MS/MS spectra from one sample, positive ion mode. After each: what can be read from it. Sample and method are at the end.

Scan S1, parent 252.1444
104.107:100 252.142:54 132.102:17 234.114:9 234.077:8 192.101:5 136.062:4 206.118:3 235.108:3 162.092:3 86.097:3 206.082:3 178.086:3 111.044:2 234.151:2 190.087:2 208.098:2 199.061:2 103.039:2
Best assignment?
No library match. Ranked ion formulas (unconfirmed): C10H22NO6+ 0.45. Low-mass fragments fit 132.102 C6H14NO2+, 104.107 C5H14NO+. Often a marker: 104.107 (choline); isomers are possible. Retention 45 s.

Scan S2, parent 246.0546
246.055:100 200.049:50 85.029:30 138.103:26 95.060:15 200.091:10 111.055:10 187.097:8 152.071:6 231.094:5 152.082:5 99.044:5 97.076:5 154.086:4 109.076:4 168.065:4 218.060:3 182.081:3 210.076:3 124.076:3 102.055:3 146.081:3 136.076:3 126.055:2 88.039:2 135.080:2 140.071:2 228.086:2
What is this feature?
Tentative composition C8H12N3O4S+. Confidence 0.52. Retention 45 s.
Peak assignments: 85.029 C4H5O2+ (loss of C4H7N3O2S); 88.039 C3H6NO2+ (loss of C5H6N2O2S); 95.060 C5H7N2+ (loss of C3H5NO4S); 97.076 C5H9N2+ (loss of C3H3NO4S); 99.044 C5H7O2+ (loss of C3H5N3O2S); 102.055 C4H8NO2+ (loss of C4H4N2O2S); 109.076 C6H9N2+ (loss of C2H3NO4S); 111.055 C5H7N2O+ (loss of C3H5NO3S); 124.076 C7H10NO+ (loss of CH2N2O3S); 126.055 C6H8NO2+ (loss of C2H4N2O2S); 138.103 C7H12N3+ (loss of CO4S); 140.071 C7H10NO2+ (loss of CH2N2O2S); 146.081 C6H12NO3+ (loss of C2N2OS); 152.071 C8H10NO2+ (loss of H2N2O2S); 152.082 C7H10N3O+ (loss of CH2O3S); 154.086 C8H12NO2+ (loss of N2O2S); 168.065 C8H10NO3+ (loss of H2N2OS); 200.049 C7H10N3O2S+ (loss of CH2O2); 218.060 C7H12N3O3S+ (loss of CO); 246.055 C8H12N3O4S+ precursor

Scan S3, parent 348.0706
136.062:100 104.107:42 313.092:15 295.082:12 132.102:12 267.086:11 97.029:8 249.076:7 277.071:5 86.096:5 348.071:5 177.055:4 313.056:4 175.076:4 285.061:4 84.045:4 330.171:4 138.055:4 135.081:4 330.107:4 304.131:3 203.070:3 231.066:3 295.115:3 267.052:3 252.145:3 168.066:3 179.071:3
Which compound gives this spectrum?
[M+H]+ of C10H14N5O7P; a weak lead is adenosine 5'-monophosphate, Nc1ncnc2c1ncn2C1OC(COP(=O)(O)O)C(O)C1O or something close to it. Confidence 0.52. Retention 56 s.
Ranked candidates for C10H14N5O7P [M+H]+: adenosine 5'-monophosphate, Nc1ncnc2c1ncn2C1OC(COP(=O)(O)O)C(O)C1O, p=0.32; 2'-Adenylic acid, Nc1ncnc2c1ncn2C1OC(CO)C(O)C1OP(=O)(O)O, p=0.05; 7-(5-O-phosphono-ribofuranosyl)-7H-purin-2-amine, N=c1nc2ncn(C3OC(COP(=O)(O)O)C(O)C3O)c2c[nH]1, p=0.03; none of these, p=0.60
Peak assignments: 86.096 C5H12N+; 97.029 C5H5O2+; 136.062 C5H6N5+; 348.071 C10H15N5O7P+ precursor

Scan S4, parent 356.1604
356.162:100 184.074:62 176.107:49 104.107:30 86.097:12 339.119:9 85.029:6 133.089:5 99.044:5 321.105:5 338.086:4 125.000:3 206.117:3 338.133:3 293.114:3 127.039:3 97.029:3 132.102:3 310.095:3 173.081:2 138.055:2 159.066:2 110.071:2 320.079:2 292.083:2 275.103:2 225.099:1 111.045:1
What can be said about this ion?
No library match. Ranked ion formulas (unconfirmed): C19H22N3O4+ 0.83. If right, neutral C19H21N3O4, [M+H]+. If C19H22N3O4+: fragments: 206.117 C12H16NO2+, 176.107 C11H14NO+, 132.102 C6H14NO2+, 127.039 C6H7O3+, 104.107 C5H14NO+, 99.044 C5H7O2+, 97.029 C5H5O2+, 86.097 C5H12N+, 85.029 C4H5O2+. Retention 56 s.

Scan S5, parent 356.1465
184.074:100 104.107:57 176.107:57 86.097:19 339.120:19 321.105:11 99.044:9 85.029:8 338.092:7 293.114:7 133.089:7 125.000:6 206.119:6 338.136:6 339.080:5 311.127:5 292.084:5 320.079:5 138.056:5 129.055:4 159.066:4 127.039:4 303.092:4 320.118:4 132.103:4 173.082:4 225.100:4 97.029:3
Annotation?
A weak lead: LPC 5:1;O, C13H26NO8P, [M+H]+. Confidence 0.57. Retention 57 s.
Peak assignments: 85.029 C4H5O2+; 86.097 C5H12N+; 99.044 C5H7O2+; 104.107 C5H14NO+; 125.000 C2H6O4P+; 127.039 C6H7O3+; 129.055 C6H9O3+; 138.056 C7H8NO2+; 159.066 C7H11O4+ (loss of C6H16NO4P); 176.107 C11H14NO+ (loss of C2H13O7P); 184.074 C5H15NO4P+ (loss of C8H12O4); 206.119 C12H16NO2+ (loss of CH11O6P); 338.136 C13H25NO7P+ (loss of H2O); 339.120 C13H24O8P+ (loss of NH3)

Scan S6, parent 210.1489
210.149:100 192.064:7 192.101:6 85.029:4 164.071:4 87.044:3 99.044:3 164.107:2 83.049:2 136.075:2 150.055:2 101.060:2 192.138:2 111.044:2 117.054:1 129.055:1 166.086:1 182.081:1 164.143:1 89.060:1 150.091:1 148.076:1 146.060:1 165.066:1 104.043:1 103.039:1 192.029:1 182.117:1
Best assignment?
The ion is C12H20NO2+. Retention 106 s.

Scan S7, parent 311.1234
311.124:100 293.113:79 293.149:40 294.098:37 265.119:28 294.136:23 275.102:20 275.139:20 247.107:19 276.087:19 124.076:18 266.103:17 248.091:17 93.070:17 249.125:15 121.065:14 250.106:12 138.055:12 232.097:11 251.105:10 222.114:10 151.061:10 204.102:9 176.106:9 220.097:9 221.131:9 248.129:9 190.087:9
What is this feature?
Ion C14H19N2O6+, likely [M+H]+ of C14H18N2O6; structure open. Confidence 0.85. Retention 150 s.
Peak assignments: 93.070 C7H9+; 121.065 C8H9O+ (loss of C6H10N2O5); 124.076 C7H10NO+ (loss of C7H9NO5); 138.055 C7H8NO2+ (loss of C7H11NO4); 176.106 C11H14NO+ (loss of C3H5NO5); 190.087 C11H12NO2+ (loss of C3H7NO4); 204.102 C12H14NO2+ (loss of C2H5NO4); 220.097 C12H14NO3+ (loss of C2H5NO3); 232.097 C13H14NO3+ (loss of CH5NO3); 247.107 C13H15N2O3+ (loss of CH2O2 + H2O); 248.091 C13H14NO4+ (loss of CH5NO2); 265.119 C13H17N2O4+ (loss of CH2O2); 266.103 C13H16NO5+ (loss of CH3NO); 275.102 C14H15N2O4+ (loss of 2 H2O); 276.087 C14H14NO5+ (loss of H2O + NH3); 293.113 C14H17N2O5+ (loss of H2O); 294.098 C14H16NO6+ (loss of NH3); 311.124 C14H19N2O6+ precursor

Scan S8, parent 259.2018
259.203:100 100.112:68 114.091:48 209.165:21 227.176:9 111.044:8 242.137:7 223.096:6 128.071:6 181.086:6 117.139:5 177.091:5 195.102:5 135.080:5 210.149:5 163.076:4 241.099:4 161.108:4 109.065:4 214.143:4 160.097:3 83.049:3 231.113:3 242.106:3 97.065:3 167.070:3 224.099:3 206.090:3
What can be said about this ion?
Tentative composition C13H27N2O3+. Confidence 0.54. Retention 176 s.
Peak assignments: 83.049 C5H7O+ (loss of C8H20N2O2); 97.065 C6H9O+ (loss of C7H18N2O2); 100.112 C6H14N+ (loss of C7H13NO3); 109.065 C7H9O+ (loss of C6H18N2O2); 111.044 C6H7O2+ (loss of C7H20N2O); 114.091 C6H12NO+ (loss of C7H15NO2); 117.139 C6H17N2+ (loss of C7H10O3); 128.071 C6H10NO2+ (loss of C7H17NO); 135.080 C9H11O+ (loss of C4H16N2O2); 160.097 C7H14NO3+ (loss of C6H13N); 161.108 C10H13N2+ (loss of C3H14O3); 209.165 C12H21N2O+ (loss of CH6O2); 210.149 C12H20NO2+ (loss of CH7NO); 227.176 C12H23N2O2+ (loss of CH4O); 259.203 C13H27N2O3+ precursor

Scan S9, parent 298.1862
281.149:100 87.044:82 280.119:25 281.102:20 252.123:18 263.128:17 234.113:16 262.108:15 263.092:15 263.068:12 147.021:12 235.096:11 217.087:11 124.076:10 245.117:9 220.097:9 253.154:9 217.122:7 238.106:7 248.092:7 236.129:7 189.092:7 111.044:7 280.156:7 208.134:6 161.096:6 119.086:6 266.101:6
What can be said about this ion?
Tentative composition C12H28NO7+. This spectrum alone may not be enough to confirm it. Retention 218 s.

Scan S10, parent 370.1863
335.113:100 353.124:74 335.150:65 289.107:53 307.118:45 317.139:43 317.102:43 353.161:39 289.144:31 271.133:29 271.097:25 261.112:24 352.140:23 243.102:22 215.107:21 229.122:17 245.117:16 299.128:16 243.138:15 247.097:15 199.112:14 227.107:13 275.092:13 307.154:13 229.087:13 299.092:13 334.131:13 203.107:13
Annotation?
Ion C18H28NO7+, likely [M+NH4]+ of C18H24O7; structure open. Confidence 0.97. Retention 225 s.
Peak assignments: 199.112 C14H15O+ (loss of C4H13NO6); 203.107 C13H15O2+ (loss of C5H13NO5); 227.107 C15H15O2+ (loss of C3H13NO5); 229.122 C15H17O2+ (loss of C3H11NO5); 243.102 C15H15O3+ (loss of C3H13NO4); 243.138 C16H19O2+ (loss of C2H9NO5); 245.117 C15H17O3+ (loss of C3H11NO4); 261.112 C15H17O4+ (loss of C3H11NO3); 271.097 C16H15O4+ (loss of C2H13NO3); 271.133 C17H19O3+ (loss of CH9NO4); 275.092 C15H15O5+ (loss of C3H13NO2); 289.107 C16H17O5+ (loss of C2H11NO2); 289.144 C17H21O4+ (loss of CH7NO3); 299.128 C18H19O4+ (loss of H9NO3); 307.118 C16H19O6+ (loss of C2H9NO); 307.154 C17H23O5+ (loss of CH5NO2); 317.139 C18H21O5+ (loss of 2 H2O + NH3); 335.150 C18H23O6+ (loss of H2O + NH3)

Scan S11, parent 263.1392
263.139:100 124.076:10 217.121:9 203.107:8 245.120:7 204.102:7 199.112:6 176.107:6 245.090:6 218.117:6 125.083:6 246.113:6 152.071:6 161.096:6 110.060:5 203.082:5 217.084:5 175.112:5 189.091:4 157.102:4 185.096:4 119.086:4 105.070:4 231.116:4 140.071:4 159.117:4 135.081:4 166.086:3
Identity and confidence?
Tentative composition C14H19N2O3+. Confidence 0.66. Retention 271 s.
Ranked candidates for C14H18N2O3 [M+H]+: Reposal, CCC1(C2=CC3CCC(C2)C3)C(=O)NC(=O)NC1=O, p=0.23; Methohexital, C=CCC1(C(C)C#CCC)C(=O)NC(=O)N(C)C1=O, p=0.05; none of these, p=0.72
Peak assignments: 105.070 C8H9+ (loss of C6H10N2O3); 110.060 C6H8NO+ (loss of C8H11NO2); 119.086 C9H11+ (loss of C5H8N2O3); 124.076 C7H10NO+ (loss of C7H9NO2); 135.081 C9H11O+ (loss of C5H8N2O2); 140.071 C7H10NO2+ (loss of C7H9NO); 152.071 C8H10NO2+ (loss of C6H9NO); 157.102 C12H13+ (loss of C2H6N2O3); 159.117 C12H15+ (loss of C2H4N2O3); 161.096 C11H13O+ (loss of C3H6N2O2); 166.086 C9H12NO2+ (loss of C5H7NO); 175.112 C12H15O+ (loss of C2H4N2O2); 176.107 C11H14NO+ (loss of C3H5NO2); 185.096 C13H13O+ (loss of CH6N2O2); 189.091 C12H13O2+ (loss of C2H6N2O); 203.082 C11H11N2O2+ (loss of C3H8O); 203.107 C13H15O2+ (loss of CH4N2O); 204.102 C12H14NO2+ (loss of C2H5NO); 218.117 C13H16NO2+ (loss of CH3NO); 246.113 C14H16NO3+ (loss of NH3); 263.139 C14H19N2O3+ precursor

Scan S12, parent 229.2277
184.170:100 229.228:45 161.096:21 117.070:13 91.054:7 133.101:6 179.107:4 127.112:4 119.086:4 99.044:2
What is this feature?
[M+H]+ of C13H28N2O, probably N-[3-(dimethylamino)propyl]octanamide, CCCCCCCC(=O)NCCCN(C)C. Likely class: Fatty Acyls. Confidence 0.74. Retention 308 s.
Ranked candidates for C13H28N2O [M+H]+: N-[3-(dimethylamino)propyl]octanamide, CCCCCCCC(=O)NCCCN(C)C, p=0.74; none of these, p=0.26
Peak assignments: 91.054 C7H7+ (loss of C6H22N2O); 127.112 C8H15O+ (loss of C5H14N2); 184.170 C11H22NO+ (loss of C2H7N); 229.228 C13H29N2O+ precursor

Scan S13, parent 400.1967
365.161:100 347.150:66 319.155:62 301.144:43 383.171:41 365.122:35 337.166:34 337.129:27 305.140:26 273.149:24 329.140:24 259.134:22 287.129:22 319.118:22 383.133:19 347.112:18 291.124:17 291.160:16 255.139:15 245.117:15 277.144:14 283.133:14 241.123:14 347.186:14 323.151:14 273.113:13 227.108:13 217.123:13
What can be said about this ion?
Ion C19H30NO8+, likely [M+NH4]+ of C19H26O8; structure open. Confidence 0.98. Retention 322 s.
Peak assignments: 217.123 C14H17O2+ (loss of C5H13NO6); 241.123 C16H17O2+ (loss of C3H13NO6); 255.139 C17H19O2+ (loss of C2H11NO6); 259.134 C16H19O3+ (loss of C3H11NO5); 273.113 C16H17O4+ (loss of C3H13NO4); 273.149 C17H21O3+ (loss of C2H9NO5); 277.144 C16H21O4+ (loss of C3H9NO4); 283.133 C18H19O3+ (loss of CH11NO5); 287.129 C17H19O4+ (loss of C2H11NO4); 291.124 C16H19O5+ (loss of C3H11NO3); 291.160 C17H23O4+ (loss of C2H7NO4); 301.144 C18H21O4+ (loss of CH9NO4); 305.140 C17H21O5+ (loss of C2H9NO3); 319.118 C17H19O6+ (loss of C2H11NO2); 319.155 C18H23O5+ (loss of CH7NO3); 329.140 C19H21O5+ (loss of H9NO3); 337.129 C17H21O7+ (loss of C2H9NO); 347.150 C19H23O6+ (loss of 2 H2O + NH3); 383.171 C19H27O8+ (loss of NH3)

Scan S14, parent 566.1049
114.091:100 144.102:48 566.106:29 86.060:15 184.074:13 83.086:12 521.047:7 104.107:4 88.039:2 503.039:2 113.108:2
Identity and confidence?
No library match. No confident formula. Low-mass fragments fit 144.102 C7H14NO2+, 114.091 C6H12NO+, 86.060 C4H8NO+, 83.086 C6H11+. Retention 361 s.

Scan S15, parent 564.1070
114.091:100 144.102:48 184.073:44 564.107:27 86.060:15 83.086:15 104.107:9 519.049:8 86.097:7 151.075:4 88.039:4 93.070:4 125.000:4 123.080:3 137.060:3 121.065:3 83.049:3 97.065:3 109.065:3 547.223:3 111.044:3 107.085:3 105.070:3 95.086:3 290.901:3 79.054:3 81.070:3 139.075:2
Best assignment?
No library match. No confident formula. Low-mass fragments fit 144.102 C7H14NO2+, 114.091 C6H12NO+, 104.107 C5H14NO+, 86.097 C5H12N+, 86.060 C4H8NO+, 83.086 C6H11+. Retention 361 s.

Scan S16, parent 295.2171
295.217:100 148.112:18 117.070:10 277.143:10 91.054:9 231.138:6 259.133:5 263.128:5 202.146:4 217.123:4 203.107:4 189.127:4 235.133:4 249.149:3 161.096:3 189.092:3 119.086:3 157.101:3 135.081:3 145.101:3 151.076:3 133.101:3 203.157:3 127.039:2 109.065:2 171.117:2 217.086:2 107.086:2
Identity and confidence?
The ion is C20H27N2+. Retention 379 s.

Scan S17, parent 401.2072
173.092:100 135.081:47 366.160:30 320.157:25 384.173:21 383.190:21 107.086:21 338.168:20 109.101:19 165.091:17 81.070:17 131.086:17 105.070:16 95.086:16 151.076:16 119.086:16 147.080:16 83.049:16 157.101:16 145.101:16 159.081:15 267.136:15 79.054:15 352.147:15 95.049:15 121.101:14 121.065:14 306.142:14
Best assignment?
Tentative composition C22H29N2O5+. Confidence 0.87. Retention 401 s.
Peak assignments: 79.054 C6H7+; 81.070 C6H9+; 83.049 C5H7O+; 95.049 C6H7O+; 95.086 C7H11+; 105.070 C8H9+; 107.086 C8H11+; 109.101 C8H13+; 119.086 C9H11+; 121.065 C8H9O+; 121.101 C9H13+; 131.086 C10H11+; 135.081 C9H11O+; 145.101 C11H13+; 147.080 C10H11O+; 151.076 C9H11O2+; 157.101 C12H13+; 159.081 C11H11O+; 165.091 C10H13O2+; 173.092 C7H13N2O3+

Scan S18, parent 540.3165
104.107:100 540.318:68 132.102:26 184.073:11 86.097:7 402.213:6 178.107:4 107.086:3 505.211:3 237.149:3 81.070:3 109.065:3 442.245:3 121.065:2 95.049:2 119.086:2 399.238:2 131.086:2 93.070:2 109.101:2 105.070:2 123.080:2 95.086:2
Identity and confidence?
Tentative composition C28H46NO9+. Confidence 0.51. Retention 401 s.
Peak assignments: 86.097 C5H12N+; 104.107 C5H14NO+; 132.102 C6H14NO2+; 184.073 C9H12O4+•; 402.213 C19H32NO8+ (loss of C9H14O); 540.318 C28H46NO9+ precursor

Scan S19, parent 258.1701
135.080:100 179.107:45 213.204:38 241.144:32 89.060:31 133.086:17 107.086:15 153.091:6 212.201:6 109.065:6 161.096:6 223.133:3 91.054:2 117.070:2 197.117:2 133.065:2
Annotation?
[M+NH4]+ of C13H20O4; a weak lead is 2-[2-[2-(3-methylphenoxy)ethoxy]ethoxy]ethanol, Cc1cccc(OCCOCCOCCO)c1 or something close to it. Likely class: Phenol ethers. Confidence 0.52. Retention 405 s.
Ranked candidates for C13H20O4 [M+NH4]+: 2-[2-[2-(3-methylphenoxy)ethoxy]ethoxy]ethanol, Cc1cccc(OCCOCCOCCO)c1, p=0.27; 2-[2-[2-(4-methylphenoxy)ethoxy]ethoxy]ethanol, Cc1ccc(OCCOCCOCCO)cc1, p=0.10; 2-[2-[2-(2-methylphenoxy)ethoxy]ethoxy]ethanol, Cc1ccccc1OCCOCCOCCO, p=0.04; none of these, p=0.59
Peak assignments: 89.060 C4H9O2+ (loss of C9H15NO2); 107.086 C8H11+ (loss of C5H13NO4); 109.065 C7H9O+ (loss of C6H15NO3); 133.086 C6H13O3+ (loss of C7H11NO); 135.080 C9H11O+ (loss of C4H13NO3); 153.091 C9H13O2+ (loss of C4H11NO2); 161.096 C11H13O+ (loss of C2H11NO3); 179.107 C11H15O2+ (loss of C2H9NO2); 241.144 C13H21O4+ (loss of NH3)

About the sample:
Source given for the study: Ocean Environmental Samples
Acquired on: Q Exactive
Sample: method: Q Exactive
Title: 220420 EcoHABMBARI0421 EnvMetabOrbi
